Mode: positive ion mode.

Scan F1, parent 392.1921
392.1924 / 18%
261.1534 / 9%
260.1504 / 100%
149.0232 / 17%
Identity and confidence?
Reads as magnesium adduct ion (MgC16H33N2O5Cl+). Retention time: 3.3 min.

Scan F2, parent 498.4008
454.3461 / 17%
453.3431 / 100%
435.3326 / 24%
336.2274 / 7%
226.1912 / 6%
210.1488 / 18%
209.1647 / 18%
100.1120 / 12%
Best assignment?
Losses from the precursor: C2H7N to 453.3431. Small ions: 100.1120 C6H14N+. Retention time: 3.3 min.

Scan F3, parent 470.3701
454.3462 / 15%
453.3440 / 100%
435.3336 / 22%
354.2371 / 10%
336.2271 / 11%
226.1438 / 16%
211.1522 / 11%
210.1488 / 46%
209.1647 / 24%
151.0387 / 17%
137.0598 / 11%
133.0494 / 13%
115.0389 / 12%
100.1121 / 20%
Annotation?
[M+NH4]+ of C24H44N4O4; a weak lead is O=C1CCCCC(=O)NCCCCCCNC(=O)CCCCC(=O)NCCCCCCN1 or something close to it. Retention time: 3.3 min.
Assigned peaks: m/z 100.1121 C6H14N+; m/z 115.0389 C5H7O3+; m/z 133.0494 C5H9O4+; m/z 137.0598 C8H9O2+; m/z 151.0387 C8H7O3+; m/z 209.1647 C12H21N2O+; m/z 210.1488 C12H20NO2+; m/z 226.1438 C12H20NO3+; m/z 354.2371 C18H32N3O4+ (loss of C6H16N2); m/z 435.3336 C24H43N4O3+ (loss of H2O + NH3); m/z 453.3440 C24H45N4O4+ (loss of NH3)
Ranked candidates for C24H44N4O4 [M+NH4]+: O=C1CCCCC(=O)NCCCCCCNC(=O)CCCCC(=O)NCCCCCCN1, p=33%; not listed, p=67%

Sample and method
Source given for the study: built environment
Instrument: Q Exactive
This injection: setting: research building; extract: 50% ethanol; material: cloth surface swab; surface location: floor_lab; method: C18 positive ESI Q Exactive Plus
Study: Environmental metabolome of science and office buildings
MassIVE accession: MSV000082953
